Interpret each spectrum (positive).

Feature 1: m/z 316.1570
strong (>30%): 67.0545 [C5H7+] 81.0699 [C6H9+] 85.0284 [C4H5O2+] 88.0393 [C3H6NO2+] 93.0698 [C7H9+] 95.0855 [C7H11+] 107.0856 [C8H11+] 127.0211 [C6H7OS+] 130.0499 [C5H8NO3+] 135.1167 [C10H15+] 145.0318 [C6H9O2S+]
medium (5-30%): 79.0543 [C6H7+] 84.0444 [C4H6NO+] 85.0106 [C4H5S+] 91.0541 [C7H7+] 105.0699 [C8H9+] 109.1011 [C8H13+] 119.0856 [C9H11+] 121.1009 [C9H13+] 122.0272 [C3H8NO2S+] 133.1012 [C10H13+] 149.0597 [C9H9O2+] 149.1323 [C11H17+] 159.1167 [C12H15+] 161.1327 [C12H17+] 167.0889 [C10H15S+] 177.1275 [C12H17O+] 221.1537 [C14H21O2+ (loss of CH5NO2S)]
What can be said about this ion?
Ion formula probably C15H26NO4S+. The call may need more than this one scan. Estimated probability 0.58. RT = 4.0 min

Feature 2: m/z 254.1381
strong (>30%): 81.0335 [C5H5O+] 188.0707 [C11H10NO2+ (loss of C2H10O2)] 191.1061 [C12H15O2+ (loss of CH5NO2)] 219.1018 [C13H15O3+ (loss of H2O + NH3)] 254.1385 [C13H20NO4+ precursor]
medium (5-30%): 61.0400 79.0542 [C6H7+] 81.0700 [C6H9+] 85.0283 [C4H5O2+] 93.0697 [C7H9+] 95.0855 [C7H11+] 105.0699 [C8H9+] 107.0854 [C8H11+] 119.0852 [C9H11+] 121.1013 [C9H13+] 133.1009 [C10H13+] 135.0804 [C9H11O+] 135.1169 [C10H15+] 145.1008 [C11H13+] 147.1168 [C11H15+] 163.0755 [C10H11O2+ (loss of C3H9NO2)] 171.1169 176.0703 [C10H10NO2+ (loss of C3H10O2)] 177.0290 206.0804 [C11H12NO3+ (loss of C2H8O)] 207.1376 218.0815 235.1332
Identity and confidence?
Ion formula probably C13H20NO4+. Estimated probability 0.89. RT = 3.8 min

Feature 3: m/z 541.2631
strong (>30%): 329.2105 [C21H29O3+] 347.2215 [C21H31O4+]
medium (5-30%): 85.0283 [C4H5O2+] 141.0180 [C6H5O4+] 147.1165 [C11H15+] 149.1325 [C11H17+] 161.0960 [C11H13O+] 175.1116 [C12H15O+] 225.1635 [C17H21+] 243.1739 [C17H23O+] 253.1947 [C19H25+] 269.1892 [C19H25O+] 271.2050 [C19H27O+] 283.2046 [C20H27O+] 293.1892 [C21H25O+] 299.1998 [C20H27O2+] 311.1996 [C21H27O2+] 317.2109 [C20H29O3+] 330.2137 348.2253 365.2320 [C21H33O5+]
weak (<5%): 95.0854 [C7H11+] 107.0853 [C8H11+] 135.1167 [C10H15+] 251.1792 [C19H23+] 265.1951 [C20H25+] 281.1885 [C20H25O+] 287.2008 [C19H27O2+]
Which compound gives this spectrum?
Tentatively CC12CCC(OC3OC(C(=O)O)C(O)C(O)C3O)CC1CCC1C2C(=O)CC2(C)C1CCC2(O)C(=O)CO or a related isomer (C27H40O11, [M+H]+). Likely class: Steroids and steroid derivatives. Estimated probability 0.52. RT = 3.8 min.
Chance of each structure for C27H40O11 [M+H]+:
- CC12CCC(OC3OC(C(=O)O)C(O)C(O)C3O)CC1CCC1C2C(=O)CC2(C)C1CCC2(O)C(=O)CO (0.33)
- CC12CCC(O)CC1CCC1C2C(=O)CC2(C)C1CCC2(O)C(=O)COC1OC(C(=O)O)C(O)C(O)C1O (0.23)
- something else (0.44)

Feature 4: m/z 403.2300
strong (>30%): 331.2085 [C15H32NaO6+ (loss of C3H4O2)] 403.2297 [C18H36NaO8+ precursor]
medium (5-30%): 60.0811 71.0857 [C5H11+] 81.0699 [C6H9+] 85.0284 [C4H5O2+] 93.0697 [C7H9+] 95.0854 [C7H11+] 99.0802 [C6H11O+] 107.0854 [C8H11+] 121.1011 [C9H13+] 163.1480 [C12H19+] 164.1514 168.1019 181.1584 [C12H21O+] 199.1689 [C12H23O2+] 332.2119
weak (<5%): 67.0544 [C5H7+] 71.0494 [C4H7O+] 79.0542 [C6H7+] 97.0646 [C6H9O+] 109.1010 [C8H13+] 133.1014 [C10H13+] 144.1018 145.0493 [C6H9O4+] 318.1042 325.2010 [C18H29O5+ (loss of H7NaO3)]
Identity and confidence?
Ion formula probably C18H36NaO8+. Estimated probability 0.63. RT = 3.9 min.
Chance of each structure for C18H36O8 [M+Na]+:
- CCC(C)COCCOCCOCCOCCOCCOCCC(=O)O (0.20)
- CCCCCOCCOCCOCCOCCOCCOCCC(=O)O (0.06)
- something else (0.74)

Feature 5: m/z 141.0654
strong (>30%): 98.0236 [C4H4NO2+ (loss of C2H5N)]
medium (5-30%): 56.9652 61.0400 77.0129 [C4HN2+ (loss of C2H8O2)] 89.0183 95.0603 [C5H7N2+ (loss of CH2O2)] 98.9865 107.0288 116.9970 124.0756 135.0075 141.0656 [C6H9N2O2+ precursor]
weak (<5%): 68.0077 86.0180
Identity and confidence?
Ion C6H9N2O2+, likely [M+H]+ of C6H8N2O2; structure open. Estimated probability 0.73. RT = 3.9 min

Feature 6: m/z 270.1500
strong (>30%): 105.0698 [C8H9+] 133.1010 [C10H13+] 147.1167 [C11H15+] 175.1115 [C12H15O+ (loss of C5H5NO)]
medium (5-30%): 79.0544 [C6H7+] 81.0700 [C6H9+] 91.0542 [C7H7+] 93.0698 [C7H9+] 107.0852 [C8H11+] 119.0854 [C9H11+] 121.0646 [C8H9O+] 121.1012 [C9H13+] 129.0547 129.0695 [C10H9+] 131.0853 [C10H11+] 133.0649 [C9H9O+] 135.0804 [C9H11O+] 145.1012 [C11H13+] 151.0750 [C9H11O2+] 157.1012 [C12H13+] 171.1170 [C13H15+ (loss of C4H5NO2)] 187.1122 [C13H15O+ (loss of C4H5NO)] 189.1274 [C13H17O+ (loss of C4H3NO)] 193.1219 [C12H17O2+ (loss of C5H3N)] 215.1066 [C14H15O2+ (loss of C3H5N)] 217.1225 [C14H17O2+ (loss of C3H3N)] 233.1168 235.1326
Which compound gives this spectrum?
Ion formula probably C17H20NO2+. This ion alone may not settle the call. Estimated probability 0.74. RT = 3.9 min

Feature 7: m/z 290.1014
strong (>30%): 201.0544 [C12H9O3+ (loss of C3H7NO2)]
medium (5-30%): 77.0057 94.0320 143.0491 [C10H7O+] 171.0439 [C11H7O2+] 202.0577
weak (<5%): 115.0541 [C9H7+]
What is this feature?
Ion formula probably C15H16NO5+. Likely class: Carboxylic acids and derivatives. Estimated probability 0.75. RT = 3.9 min

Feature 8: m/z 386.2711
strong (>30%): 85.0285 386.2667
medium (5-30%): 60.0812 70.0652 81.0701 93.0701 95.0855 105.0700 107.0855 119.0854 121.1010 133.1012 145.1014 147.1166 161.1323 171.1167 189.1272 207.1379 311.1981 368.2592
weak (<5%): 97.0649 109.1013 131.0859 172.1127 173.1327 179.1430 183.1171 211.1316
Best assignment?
Formula candidates: C21H40NO3S+ 0.72. Top candidate: [M+H]+ of C21H39NO3S. Under C21H40NO3S+: main product ions: 207.1379 C13H19O2+, 189.1272 C13H17O+, 183.1171 C14H15+, 179.1430 C12H19O+, 173.1327 C13H17+, 172.1127 C12H14N+, 171.1167 C13H15+, 161.1323 C12H17+, 147.1166 C11H15+, 145.1014 C11H13+, 133.1012 C10H13+, 131.0859 C10H11+, 121.1010 C9H13+, 119.0854 C9H11+, 109.1013 C8H13+, 107.0855 C8H11+, 105.0700 C8H9+, 97.0649 C6H9O+, 95.0855 C7H11+, 93.0701 C7H9+, 85.0285 C4H5O2+, 81.0701 C6H9+, 70.0652 C4H8N+, 60.0812 C3H10N+. RT = 3.9 min

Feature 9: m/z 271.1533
strong (>30%): 79.0543 [C6H7+] 81.0699 [C6H9+] 91.0541 [C7H7+] 93.0698 [C7H9+] 95.0854 [C7H11+] 105.0699 [C8H9+] 119.0854 [C9H11+] 125.0959 [C8H13O+] 130.0499 131.0854 [C10H11+] 133.0647 [C9H9O+] 133.1011 [C10H13+] 135.0804 [C9H11O+] 147.1168 [C11H15+] 157.1011 [C12H13+] 171.1166 [C13H15+] 175.1115 [C12H15O+ (loss of C2H8O4)] 189.1272 [C13H17O+ (loss of CH6O4)] 193.1222 [C12H17O2+ (loss of C2H6O3)] 199.1115 [C14H15O+ (loss of H8O4)] 217.1222 [C14H17O2+ (loss of 3 H2O)] 235.1327 [C14H19O3+ (loss of 2 H2O)]
medium (5-30%): 107.0854 [C8H11+] 121.0648 [C8H9O+] 121.1011 [C9H13+] 123.0804 [C8H11O+] 129.0700 [C10H9+] 211.1082
Which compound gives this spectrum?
Ion C14H23O5+, likely [M+H]+ of C14H22O5; structure open. Estimated probability 0.76. RT = 3.9 min

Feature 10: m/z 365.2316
strong (>30%): 149.1325 [C11H17+] 311.1995 [C21H27O2+ (loss of 3 H2O)] 329.2106 [C21H29O3+ (loss of 2 H2O)] 347.2216 [C21H31O4+ (loss of H2O)]
medium (5-30%): 81.0699 [C6H9+] 93.0698 [C7H9+] 95.0854 [C7H11+] 107.0854 [C8H11+] 109.1010 [C8H13+] 121.0647 [C8H9O+] 121.1010 [C9H13+] 133.1011 [C10H13+] 135.1167 [C10H15+] 147.1166 [C11H15+] 159.0805 [C11H11O+] 161.0959 [C11H13O+] 173.0961 [C12H13O+] 175.1118 [C12H15O+] 225.1637 243.1741 [C17H23O+] 251.1790 [C19H23+] 253.1949 [C19H25+] 269.1894 [C19H25O+ (loss of C2H8O4)] 271.2048 [C19H27O+ (loss of C2H6O4)] 283.2043 [C20H27O+ (loss of CH6O4)] 293.1893 [C21H25O+ (loss of H8O4)] 299.1996 [C20H27O2+ (loss of CH6O3)] 317.2107 [C20H29O3+ (loss of CH4O2)]
What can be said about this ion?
Tentatively Tetrahydrocortisone, CC12CCC(O)CC1CCC1C2C(=O)CC2(C)C1CCC2(O)C(=O)CO or a related isomer (C21H32O5, [M+H]+). Likely class: Steroids and steroid derivatives. Estimated probability 0.65. RT = 3.8 min.
Chance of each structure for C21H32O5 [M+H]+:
- Tetrahydrocortisone, CC12CCC(O)CC1CCC1C2C(=O)CC2(C)C1CCC2(O)C(=O)CO (0.44)
- 18-Hydroxy-11-dehydrotetrahydrocorticosterone, CC12CCC(O)CC1CCC1C2C(=O)CC2(CO)C(C(=O)CO)CCC12 (0.09)
- CC12C=CC(=O)CC1CCC1C2CCC2(C)C1C(O)CC2(O)C(O)CO (0.04)
- CC12C(=CC(=O)CC1O)CCC1C2CCC2(C)C1CCC2(O)C(O)CO (0.04)
- something else (0.39)

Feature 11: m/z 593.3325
strong (>30%): 343.1651 [C19H23N2O4+] 344.1723 [C19H24N2O4+•]
medium (5-30%): 285.1596 [C17H21N2O2+] 345.1748 468.2483 [C26H34N3O5+] 469.2532 593.3336 [C33H45N4O6+ precursor]
weak (<5%): 135.0439 [C8H7O2+] 292.1172 [C15H18NO5+]
What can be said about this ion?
Ion C33H45N4O6+, likely [M+H]+ of C33H44N4O6; structure open. Likely class: Tetrapyrroles and derivatives. Estimated probability 0.74. RT = 3.9 min.
Chance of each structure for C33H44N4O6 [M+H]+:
- CCC1=C(C)C(Cc2[nH]c(C=C3N=C(CC4NC(=O)C(C)C4CC)C(C)=C3CCC(=O)O)c(CCC(=O)O)c2C)NC1=O (in silico) (0.16)
- something else (0.84)

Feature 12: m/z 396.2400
strong (>30%): 85.0284 [C4H5O2+] 396.2379 [C21H34NO6+ precursor]
medium (5-30%): 60.0812 [C3H10N+] 79.0544 [C6H7+] 81.0699 [C6H9+] 91.0542 [C7H7+] 93.0697 [C7H9+] 105.0698 [C8H9+] 107.0490 [C7H7O+] 107.0855 [C8H11+] 119.0853 [C9H11+] 121.0647 [C8H9O+] 129.0697 [C10H9+] 133.0647 [C9H9O+] 133.1011 [C10H13+] 144.1015 [C7H14NO2+] 147.1167 [C11H15+] 157.1015 [C12H13+] 171.1167 [C13H15+] 175.1114 [C12H15O+] 189.1269 [C13H17O+] 199.1116 [C14H15O+] 217.1224 [C14H17O2+]
weak (<5%): 95.0854 [C7H11+] 131.0852 [C10H11+] 145.1011 [C11H13+] 201.1637 [C15H21+] 319.1526 [C18H23O5+ (loss of C3H11NO)]
Identity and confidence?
A weak lead: CAR 14:4;O2, C21H33NO6, [M+H]+. Estimated probability 0.59. RT = 3.9 min

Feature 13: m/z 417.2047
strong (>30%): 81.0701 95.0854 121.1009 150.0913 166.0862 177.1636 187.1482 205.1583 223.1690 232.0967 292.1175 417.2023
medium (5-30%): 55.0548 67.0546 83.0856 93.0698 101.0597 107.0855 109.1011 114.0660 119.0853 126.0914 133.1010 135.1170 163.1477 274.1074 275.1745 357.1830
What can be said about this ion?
Precursor loses C2H4O2 to 357.1830. Fragments with one fitting formula: 163.1477 C12H19+, 150.0913 C9H12NO+, 135.1170 C10H15+, 133.1010 C10H13+, 126.0914 C7H12NO+, 121.1009 C9H13+, 119.0853 C9H11+, 114.0660 C4H8N3O+, 109.1011 C8H13+, 107.0855 C8H11+, 101.0597 C5H9O2+, 95.0854 C7H11+, 93.0698 C7H9+, 83.0856 C6H11+, 81.0701 C6H9+, 67.0546 C5H7+, 55.0548 C4H7+. RT = 4.0 min

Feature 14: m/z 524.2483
strong (>30%): 84.0808 [C5H10N+] 102.0912 [C5H12NO+] 348.2169 [C20H30NO4+]
medium (5-30%): 123.0440 [C7H7O2+] 347.2206 [C21H31O4+] 349.2232
weak (<5%): 226.1801 [C13H24NO2+] 330.2049 [C20H28NO3+]
Which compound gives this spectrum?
Ion C26H38NO10+, likely [M+H]+ of C26H37NO10; structure open. Estimated probability 0.73. RT = 3.9 min

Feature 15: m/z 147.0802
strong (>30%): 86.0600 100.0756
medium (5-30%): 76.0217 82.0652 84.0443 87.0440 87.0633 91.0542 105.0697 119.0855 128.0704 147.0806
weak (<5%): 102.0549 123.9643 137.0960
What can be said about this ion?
Ion formula probably C10H11O+. Much of the strong signal is not assigned to this ion. RT = 3.9 min

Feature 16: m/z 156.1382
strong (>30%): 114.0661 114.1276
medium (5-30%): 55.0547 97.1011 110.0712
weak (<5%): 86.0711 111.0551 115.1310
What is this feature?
Ion formula probably C9H18NO+. Possibly formed in the source. RT = 3.8 min

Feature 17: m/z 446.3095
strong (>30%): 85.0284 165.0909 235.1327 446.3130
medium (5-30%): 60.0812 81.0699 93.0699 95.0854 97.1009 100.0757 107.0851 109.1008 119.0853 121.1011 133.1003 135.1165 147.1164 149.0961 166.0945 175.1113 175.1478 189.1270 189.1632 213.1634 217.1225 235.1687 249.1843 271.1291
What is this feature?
Formula candidates: C23H44NO7+ 0.29. Fragments with one fitting formula: 149.0961 C10H13O+, 147.1164 C11H15+, 135.1165 C10H15+, 133.1003 C10H13+, 121.1011 C9H13+, 119.0853 C9H11+, 109.1008 C8H13+, 107.0851 C8H11+, 100.0757 C5H10NO+, 97.1009 C7H13+, 95.0854 C7H11+, 93.0699 C7H9+, 85.0284 C4H5O2+, 81.0699 C6H9+, 60.0812 C3H10N+. Often a marker: 85.0284 (the acylcarnitine marker); isomers are possible. RT = 3.9 min

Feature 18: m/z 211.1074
strong (>30%): 211.1076 [C10H15N2O3+ precursor]
medium (5-30%): 70.0654 [C4H8N+] 86.0600 [C4H8NO+] 98.0599 [C5H8NO+] 114.0549 [C5H8NO2+ (loss of C5H7NO)]
weak (<5%): 81.0699 [C6H9+] 111.0441 [C6H7O2+] 119.0852 [C9H11+ (loss of CH4N2O3)] 133.1009 147.1165 151.0750 [C9H11O2+ (loss of CH4N2O)] 151.1115 164.0819 165.0905 168.9460 194.0930
Identity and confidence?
Tentatively Cyclic-Pro-hyp, O=C1C2CC(O)CN2C(=O)C2CCCN12 or a related isomer (C10H14N2O3, [M+H]+). Likely class: Carboxylic acids and derivatives. Estimated probability 0.60. RT = 3.9 min.
Chance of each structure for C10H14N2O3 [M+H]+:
- Cyclic-Pro-hyp, O=C1C2CC(O)CN2C(=O)C2CCCN12 (0.60)
- something else (0.40)

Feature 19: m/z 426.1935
strong (>30%): 165.0910 [C10H13O2+]
medium (5-30%): 97.1011 [C7H13+] 109.1011 [C8H13+] 126.0218 [C2H8NO3S+] 141.0697 [C11H9+] 149.0961 [C10H13O+] 177.0909 [C11H13O2+] 189.0909 [C12H13O2+] 191.1062 [C12H15O2+] 197.1322 [C15H17+] 203.1065 [C13H15O2+] 205.1222 [C13H17O2+] 208.0637 [C7H14NO4S+] 273.1834 [C18H25O2+] 283.1685 [C19H23O2+] 301.1789 [C19H25O3+] 426.1952 [C21H32NO6S+ precursor]
weak (<5%): 93.0697 [C7H9+] 125.0959 [C8H13O+] 166.0943 273.1503
Best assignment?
Ion C21H32NO6S+, likely [M+H]+ of C21H31NO6S; structure open. Estimated probability 0.82. RT = 3.9 min

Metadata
Sample origin: Homo sapiens
MS platform: Q Exactive
Preparation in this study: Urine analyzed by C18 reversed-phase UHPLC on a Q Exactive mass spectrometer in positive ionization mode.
Material: urine
Clinical group: healthy
Method: C18 RP-UHPLC positive mode, Q Exactive
Title: SEED Grants - - Urine
Tags: GNPS, Urine, SEED Grants, Metabolomics
